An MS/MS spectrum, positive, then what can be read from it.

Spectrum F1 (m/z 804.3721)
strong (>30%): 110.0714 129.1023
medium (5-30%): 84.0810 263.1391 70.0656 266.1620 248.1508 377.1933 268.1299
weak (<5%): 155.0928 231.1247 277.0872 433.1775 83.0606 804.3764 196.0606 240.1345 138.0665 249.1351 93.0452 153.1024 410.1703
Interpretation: Small ions: 129.1023 C6H13N2O+, 110.0714 C5H8N3+, 84.0810 C5H10N+, 70.0656 C4H8N+. Often a marker: 110.0714 (histidine immonium), 84.0810 (lysine or pipecolate immonium); isomers are possible. It comes off at 1.0 min.

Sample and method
Organism listed for the study: Bacteria
Acquired on: Q Exactive
Study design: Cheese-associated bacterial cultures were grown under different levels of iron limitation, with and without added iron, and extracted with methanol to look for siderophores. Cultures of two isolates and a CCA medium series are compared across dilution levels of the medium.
Preparation in this study: Methanol extraction of cultures; C18 reversed-phase UHPLC, Thermo Q Exactive, positive polarity data-dependent LC-MS/MS.
Strain: JB182
Dataset: Cheese culture extracts 20190516
